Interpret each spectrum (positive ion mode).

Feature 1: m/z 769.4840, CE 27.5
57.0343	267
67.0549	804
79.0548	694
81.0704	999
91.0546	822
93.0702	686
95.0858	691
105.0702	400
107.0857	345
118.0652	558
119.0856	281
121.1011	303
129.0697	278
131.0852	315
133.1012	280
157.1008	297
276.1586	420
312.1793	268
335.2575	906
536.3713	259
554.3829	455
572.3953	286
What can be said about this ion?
Small ions: 157.1008 C12H13+, 133.1012 C10H13+, 131.0852 C10H11+, 129.0697 C10H9+, 121.1011 C9H13+, 119.0856 C9H11+, 118.0652 C8H8N+, 107.0857 C8H11+, 105.0702 C8H9+, 95.0858 C7H11+, 93.0702 C7H9+, 91.0546 C7H7+, 81.0704 C6H9+, 79.0548 C6H7+, 67.0549 C5H7+.

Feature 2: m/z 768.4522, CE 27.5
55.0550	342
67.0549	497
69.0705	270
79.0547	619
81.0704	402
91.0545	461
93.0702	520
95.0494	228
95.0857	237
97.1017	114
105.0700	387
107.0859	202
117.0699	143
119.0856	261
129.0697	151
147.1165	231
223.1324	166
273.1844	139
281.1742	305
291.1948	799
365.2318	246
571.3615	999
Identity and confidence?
Ion C40H66NO13+, likely [M+NH4]+ of C40H62O13; structure open. Confidence 0.77.
Peaks: m/z 571.3615 C34H51O7+; m/z 365.2318 C21H33O5+; m/z 291.1948 C18H27O3+; m/z 281.1742 C16H25O4+; m/z 273.1844 C18H25O2+; m/z 223.1324 C13H19O3+; m/z 147.1165 C11H15+; m/z 129.0697 C10H9+; m/z 119.0856 C9H11+; m/z 117.0699 C9H9+; m/z 107.0859 C8H11+; m/z 105.0700 C8H9+; m/z 97.1017 C7H13+; m/z 95.0857 C7H11+; m/z 95.0494 C6H7O+; m/z 93.0702 C7H9+; m/z 91.0545 C7H7+; m/z 81.0704 C6H9+; m/z 79.0547 C6H7+; m/z 69.0705 C5H9+; m/z 67.0549 C5H7+; m/z 55.0550 C4H7+

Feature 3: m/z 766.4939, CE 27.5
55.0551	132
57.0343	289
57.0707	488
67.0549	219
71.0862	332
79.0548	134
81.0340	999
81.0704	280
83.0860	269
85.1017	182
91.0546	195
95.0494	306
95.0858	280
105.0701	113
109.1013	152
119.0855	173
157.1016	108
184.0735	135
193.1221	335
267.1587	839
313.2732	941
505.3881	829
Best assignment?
Tentative composition C38H72NO14+. Confidence 0.68.
Peaks: m/z 313.2732 C19H37O3+; m/z 267.1587 C15H23O4+; m/z 193.1221 C12H17O2+; m/z 184.0735 C9H12O4+•; m/z 157.1016 C12H13+; m/z 119.0855 C9H11+; m/z 109.1013 C8H13+; m/z 105.0701 C8H9+; m/z 95.0858 C7H11+; m/z 95.0494 C6H7O+; m/z 91.0546 C7H7+; m/z 85.1017 C6H13+; m/z 83.0860 C6H11+; m/z 81.0704 C6H9+; m/z 81.0340 C5H5O+; m/z 79.0548 C6H7+; m/z 71.0862 C5H11+; m/z 67.0549 C5H7+; m/z 57.0707 C4H9+; m/z 57.0343 C3H5O+; m/z 55.0551 C4H7+

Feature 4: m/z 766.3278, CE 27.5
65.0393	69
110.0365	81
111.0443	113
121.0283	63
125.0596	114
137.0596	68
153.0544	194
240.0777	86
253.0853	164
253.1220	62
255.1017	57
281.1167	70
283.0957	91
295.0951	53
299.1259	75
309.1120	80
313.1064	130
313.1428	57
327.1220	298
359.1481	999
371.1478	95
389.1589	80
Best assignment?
Ion C37H52NO16+, likely [M+NH4]+ of C37H48O16; structure open. Confidence 0.87.
Peaks: m/z 389.1589 C21H25O7+; m/z 359.1481 C20H23O6+; m/z 327.1220 C19H19O5+; m/z 313.1428 C19H21O4+; m/z 313.1064 C18H17O5+; m/z 309.1120 C19H17O4+; m/z 281.1167 C18H17O3+; m/z 255.1017 C16H15O3+; m/z 253.1220 C17H17O2+; m/z 253.0853 C16H13O3+; m/z 153.0544 C8H9O3+; m/z 137.0596 C8H9O2+; m/z 125.0596 C7H9O2+; m/z 121.0283 C7H5O2+; m/z 111.0443 C6H7O2+; m/z 65.0393 C5H5+

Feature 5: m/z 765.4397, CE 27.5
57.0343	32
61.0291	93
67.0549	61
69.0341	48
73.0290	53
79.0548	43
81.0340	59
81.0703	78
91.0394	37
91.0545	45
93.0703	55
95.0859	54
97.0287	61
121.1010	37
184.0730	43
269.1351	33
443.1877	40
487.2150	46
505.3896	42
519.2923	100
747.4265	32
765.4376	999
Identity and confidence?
Small ions: 121.1010 C9H13+, 97.0287 C5H5O2+, 95.0859 C7H11+, 93.0703 C7H9+, 91.0545 C7H7+, 91.0394 C3H7O3+, 81.0703 C6H9+, 81.0340 C5H5O+, 79.0548 C6H7+, 73.0290 C3H5O2+, 69.0341 C4H5O+, 67.0549 C5H7+.

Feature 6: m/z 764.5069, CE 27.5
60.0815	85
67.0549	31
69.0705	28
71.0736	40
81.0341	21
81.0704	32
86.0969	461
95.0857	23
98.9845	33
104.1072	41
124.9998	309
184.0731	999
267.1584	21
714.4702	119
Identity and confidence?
Ion C39H75NO11P+, likely [M+H]+ of C39H74NO11P; structure open. Confidence 0.77.
Ranked candidates for C39H74NO11P [M+H]+: CCCCCCCOC(=O)CCCCCCC(=O)CCC(COP(=O)([O-])OCC[N+](C)(C)C)OC(=O)CCCCCCC(=O)OCCCCCCC: 48%; none of these: 52%
Peaks: m/z 714.4702 C38H69NO9P+ loss of CH6O2; m/z 184.0731 C5H15NO4P+; m/z 124.9998 C2H6O4P+; m/z 104.1072 C5H14NO+; m/z 86.0969 C5H12N+; m/z 60.0815 C3H10N+

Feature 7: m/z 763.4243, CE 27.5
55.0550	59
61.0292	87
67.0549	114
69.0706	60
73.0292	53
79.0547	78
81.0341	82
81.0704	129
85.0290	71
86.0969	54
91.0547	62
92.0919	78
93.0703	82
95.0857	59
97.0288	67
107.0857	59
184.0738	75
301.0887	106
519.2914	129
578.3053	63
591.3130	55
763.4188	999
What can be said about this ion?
Small ions: 107.0857 C8H11+, 97.0288 C5H5O2+, 95.0857 C7H11+, 93.0703 C7H9+, 91.0547 C7H7+, 86.0969 C5H12N+, 85.0290 C4H5O2+, 81.0704 C6H9+, 81.0341 C5H5O+, 79.0547 C6H7+, 69.0706 C5H9+, 67.0549 C5H7+.

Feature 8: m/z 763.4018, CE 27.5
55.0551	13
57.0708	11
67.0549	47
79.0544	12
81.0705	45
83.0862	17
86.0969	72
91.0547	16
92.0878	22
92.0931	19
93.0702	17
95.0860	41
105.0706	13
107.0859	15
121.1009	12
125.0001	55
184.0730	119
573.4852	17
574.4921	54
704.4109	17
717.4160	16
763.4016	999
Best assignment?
Small ions: 121.1009 C9H13+, 107.0859 C8H11+, 105.0706 C8H9+, 95.0860 C7H11+, 93.0702 C7H9+, 91.0547 C7H7+, 86.0969 C5H12N+, 83.0862 C6H11+, 81.0705 C6H9+, 79.0544 C6H7+, 67.0549 C5H7+.

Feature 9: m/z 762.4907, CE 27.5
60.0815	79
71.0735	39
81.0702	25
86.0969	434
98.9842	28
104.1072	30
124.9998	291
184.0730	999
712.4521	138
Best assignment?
Small ions: 86.0969 C5H12N+, 60.0815 C3H10N+.

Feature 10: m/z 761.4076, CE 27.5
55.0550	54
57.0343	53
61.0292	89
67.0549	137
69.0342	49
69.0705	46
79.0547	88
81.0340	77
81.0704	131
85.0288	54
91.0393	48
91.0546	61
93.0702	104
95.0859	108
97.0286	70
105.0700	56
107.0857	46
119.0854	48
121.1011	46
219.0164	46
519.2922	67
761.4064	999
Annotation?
Small ions: 121.1011 C9H13+, 119.0854 C9H11+, 107.0857 C8H11+, 105.0700 C8H9+, 97.0286 C5H5O2+, 95.0859 C7H11+, 93.0702 C7H9+, 91.0546 C7H7+, 91.0393 C3H7O3+, 85.0288 C4H5O2+, 81.0704 C6H9+, 81.0340 C5H5O+, 79.0547 C6H7+, 69.0705 C5H9+, 69.0342 C4H5O+, 67.0549 C5H7+.

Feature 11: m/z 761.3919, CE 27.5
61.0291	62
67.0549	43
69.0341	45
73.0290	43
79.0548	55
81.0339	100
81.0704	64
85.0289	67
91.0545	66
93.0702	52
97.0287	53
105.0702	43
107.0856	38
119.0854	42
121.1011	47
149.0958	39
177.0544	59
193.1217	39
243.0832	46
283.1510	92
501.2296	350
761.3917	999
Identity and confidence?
Ion C35H62NaO16+, likely [M+Na]+ of C35H62O16; structure open. Confidence 0.75.
Peaks: m/z 761.3917 precursor; m/z 501.2296 C22H38NaO11+; m/z 283.1510 C13H24NaO5+; m/z 193.1217 C12H17O2+; m/z 177.0544 C10H9O3+; m/z 149.0958 C10H13O+; m/z 121.1011 C9H13+; m/z 119.0854 C9H11+; m/z 107.0856 C8H11+; m/z 105.0702 C8H9+; m/z 97.0287 C5H5O2+; m/z 93.0702 C7H9+; m/z 91.0545 C7H7+; m/z 85.0289 C4H5O2+; m/z 81.0704 C6H9+; m/z 81.0339 C5H5O+; m/z 79.0548 C6H7+; m/z 73.0290 C3H5O2+; m/z 69.0341 C4H5O+; m/z 67.0549 C5H7+; m/z 61.0291 C2H5O2+

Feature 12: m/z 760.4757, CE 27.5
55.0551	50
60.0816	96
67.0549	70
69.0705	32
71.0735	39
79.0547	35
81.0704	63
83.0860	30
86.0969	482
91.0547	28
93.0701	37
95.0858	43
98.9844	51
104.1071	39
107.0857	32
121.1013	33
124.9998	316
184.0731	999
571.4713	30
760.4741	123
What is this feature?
Small ions: 86.0969 C5H12N+, 81.0704 C6H9+, 67.0549 C5H7+.

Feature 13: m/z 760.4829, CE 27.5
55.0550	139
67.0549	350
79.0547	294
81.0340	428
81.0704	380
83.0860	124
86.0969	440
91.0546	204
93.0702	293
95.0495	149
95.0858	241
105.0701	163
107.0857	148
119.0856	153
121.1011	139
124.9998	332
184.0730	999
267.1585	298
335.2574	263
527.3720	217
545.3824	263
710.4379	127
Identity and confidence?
Small ions: 121.1011 C9H13+, 119.0856 C9H11+, 107.0857 C8H11+, 105.0701 C8H9+, 95.0858 C7H11+, 95.0495 C6H7O+, 93.0702 C7H9+, 91.0546 C7H7+, 86.0969 C5H12N+, 83.0860 C6H11+, 81.0704 C6H9+, 81.0340 C5H5O+, 79.0547 C6H7+, 67.0549 C5H7+.

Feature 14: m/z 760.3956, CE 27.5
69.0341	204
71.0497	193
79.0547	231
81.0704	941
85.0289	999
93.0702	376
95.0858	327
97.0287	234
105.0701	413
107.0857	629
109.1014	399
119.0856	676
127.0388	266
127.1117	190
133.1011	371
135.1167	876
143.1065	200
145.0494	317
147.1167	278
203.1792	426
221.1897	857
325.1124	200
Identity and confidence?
Small ions: 147.1167 C11H15+, 143.1065 C8H15O2+, 135.1167 C10H15+, 133.1011 C10H13+, 127.1117 C8H15O+, 127.0388 C6H7O3+, 119.0856 C9H11+, 109.1014 C8H13+, 107.0857 C8H11+, 105.0701 C8H9+, 97.0287 C5H5O2+, 95.0858 C7H11+, 93.0702 C7H9+, 85.0289 C4H5O2+, 81.0704 C6H9+, 79.0547 C6H7+, 71.0497 C4H7O+, 69.0341 C4H5O+.

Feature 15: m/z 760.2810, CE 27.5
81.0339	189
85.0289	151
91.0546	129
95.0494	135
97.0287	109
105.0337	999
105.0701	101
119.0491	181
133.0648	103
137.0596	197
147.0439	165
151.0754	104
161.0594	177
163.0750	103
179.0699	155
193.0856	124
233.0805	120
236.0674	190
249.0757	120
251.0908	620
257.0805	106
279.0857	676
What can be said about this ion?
Tentative composition C37H46NO16+. Confidence 0.57.
Peaks: m/z 279.0857 C14H15O6+; m/z 257.0805 C15H13O4+; m/z 251.0908 C13H15O5+; m/z 249.0757 C13H13O5+; m/z 236.0674 C12H12O5+•; m/z 233.0805 C13H13O4+; m/z 193.0856 C11H13O3+; m/z 179.0699 C10H11O3+; m/z 163.0750 C10H11O2+; m/z 161.0594 C10H9O2+; m/z 151.0754 C9H11O2+; m/z 147.0439 C9H7O2+; m/z 137.0596 C8H9O2+; m/z 133.0648 C9H9O+; m/z 119.0491 C8H7O+; m/z 105.0701 C8H9+; m/z 105.0337 C7H5O+; m/z 97.0287 C5H5O2+; m/z 95.0494 C6H7O+; m/z 91.0546 C7H7+; m/z 85.0289 C4H5O2+; m/z 81.0339 C5H5O+

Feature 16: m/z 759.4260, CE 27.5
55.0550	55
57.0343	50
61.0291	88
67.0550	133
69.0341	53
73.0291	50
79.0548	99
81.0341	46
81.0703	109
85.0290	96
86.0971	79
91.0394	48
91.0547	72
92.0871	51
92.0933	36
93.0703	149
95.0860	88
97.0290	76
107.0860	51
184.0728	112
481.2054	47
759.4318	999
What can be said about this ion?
Small ions: 107.0860 C8H11+, 97.0290 C5H5O2+, 95.0860 C7H11+, 93.0703 C7H9+, 91.0547 C7H7+, 91.0394 C3H7O3+, 86.0971 C5H12N+, 85.0290 C4H5O2+, 81.0703 C6H9+, 81.0341 C5H5O+, 79.0548 C6H7+, 73.0291 C3H5O2+, 69.0341 C4H5O+, 61.0291 C2H5O2+.

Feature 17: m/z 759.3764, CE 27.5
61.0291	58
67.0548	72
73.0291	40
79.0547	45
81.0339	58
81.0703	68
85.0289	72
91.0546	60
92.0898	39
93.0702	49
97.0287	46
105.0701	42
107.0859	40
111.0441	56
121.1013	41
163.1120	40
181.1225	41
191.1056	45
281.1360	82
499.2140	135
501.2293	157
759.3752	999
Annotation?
Small ions: 163.1120 C11H15O+, 121.1013 C9H13+, 111.0441 C6H7O2+, 107.0859 C8H11+, 105.0701 C8H9+, 97.0287 C5H5O2+, 93.0702 C7H9+, 91.0546 C7H7+, 85.0289 C4H5O2+, 81.0703 C6H9+, 81.0339 C5H5O+, 79.0547 C6H7+, 73.0291 C3H5O2+, 67.0548 C5H7+, 61.0291 C2H5O2+.

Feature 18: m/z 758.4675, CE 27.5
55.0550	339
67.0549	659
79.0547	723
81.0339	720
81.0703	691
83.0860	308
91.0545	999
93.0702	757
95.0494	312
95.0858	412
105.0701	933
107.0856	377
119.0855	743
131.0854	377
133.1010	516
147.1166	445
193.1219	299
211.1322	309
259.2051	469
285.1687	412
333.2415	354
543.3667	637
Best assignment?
Ion C39H68NO13+, likely [M+NH4]+ of C39H64O13; structure open. Confidence 0.81.
Peaks: m/z 333.2415 C21H33O3+; m/z 259.2051 C18H27O+; m/z 211.1322 C12H19O3+; m/z 193.1219 C12H17O2+; m/z 147.1166 C11H15+; m/z 133.1010 C10H13+; m/z 131.0854 C10H11+; m/z 119.0855 C9H11+; m/z 107.0856 C8H11+; m/z 105.0701 C8H9+; m/z 95.0858 C7H11+; m/z 95.0494 C6H7O+; m/z 93.0702 C7H9+; m/z 91.0545 C7H7+; m/z 83.0860 C6H11+; m/z 81.0703 C6H9+; m/z 81.0339 C5H5O+; m/z 79.0547 C6H7+; m/z 67.0549 C5H7+; m/z 55.0550 C4H7+

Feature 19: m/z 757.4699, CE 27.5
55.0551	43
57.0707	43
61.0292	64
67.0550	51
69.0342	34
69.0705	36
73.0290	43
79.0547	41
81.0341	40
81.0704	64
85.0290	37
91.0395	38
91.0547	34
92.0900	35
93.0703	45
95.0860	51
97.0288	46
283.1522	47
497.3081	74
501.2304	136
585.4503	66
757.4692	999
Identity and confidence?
Small ions: 97.0288 C5H5O2+, 95.0860 C7H11+, 93.0703 C7H9+, 91.0547 C7H7+, 91.0395 C3H7O3+, 85.0290 C4H5O2+, 81.0704 C6H9+, 81.0341 C5H5O+, 79.0547 C6H7+, 73.0290 C3H5O2+, 69.0705 C5H9+.

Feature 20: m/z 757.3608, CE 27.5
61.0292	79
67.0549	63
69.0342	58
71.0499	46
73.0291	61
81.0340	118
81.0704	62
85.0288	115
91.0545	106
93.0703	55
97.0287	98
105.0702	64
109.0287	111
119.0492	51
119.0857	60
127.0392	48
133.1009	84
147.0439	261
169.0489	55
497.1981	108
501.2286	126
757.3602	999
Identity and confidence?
Small ions: 133.1009 C10H13+, 127.0392 C6H7O3+, 119.0857 C9H11+, 109.0287 C6H5O2+, 105.0702 C8H9+, 97.0287 C5H5O2+, 93.0703 C7H9+, 91.0545 C7H7+, 85.0288 C4H5O2+, 81.0704 C6H9+, 81.0340 C5H5O+, 73.0291 C3H5O2+, 69.0342 C4H5O+, 67.0549 C5H7+.

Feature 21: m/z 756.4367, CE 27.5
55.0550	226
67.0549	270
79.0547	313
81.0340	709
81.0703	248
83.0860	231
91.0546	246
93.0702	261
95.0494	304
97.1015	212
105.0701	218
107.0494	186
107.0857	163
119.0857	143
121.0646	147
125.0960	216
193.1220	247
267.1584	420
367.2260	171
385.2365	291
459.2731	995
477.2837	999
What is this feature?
Small ions: 125.0960 C8H13O+, 121.0646 C8H9O+, 119.0857 C9H11+, 107.0857 C8H11+, 107.0494 C7H7O+, 105.0701 C8H9+, 97.1015 C7H13+, 95.0494 C6H7O+, 93.0702 C7H9+, 91.0546 C7H7+, 83.0860 C6H11+, 81.0703 C6H9+, 81.0340 C5H5O+, 79.0547 C6H7+, 67.0549 C5H7+.

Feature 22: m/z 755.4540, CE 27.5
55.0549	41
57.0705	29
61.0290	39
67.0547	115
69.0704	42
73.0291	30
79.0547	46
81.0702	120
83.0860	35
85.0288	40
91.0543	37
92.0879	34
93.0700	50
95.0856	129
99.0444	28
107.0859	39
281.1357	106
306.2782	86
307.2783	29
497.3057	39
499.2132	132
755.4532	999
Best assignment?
Small ions: 107.0859 C8H11+, 99.0444 C5H7O2+, 95.0856 C7H11+, 93.0700 C7H9+, 91.0543 C7H7+, 85.0288 C4H5O2+, 83.0860 C6H11+, 81.0702 C6H9+, 79.0547 C6H7+, 73.0291 C3H5O2+, 69.0704 C5H9+, 67.0547 C5H7+, 61.0290 C2H5O2+, 57.0705 C4H9+, 55.0549 C4H7+.

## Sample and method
Species named by the depositors: Prunus persica
MS platform: Q Exactive
Title: Reference metabolome of Prunus persica, several tissues, redundant spectra removed
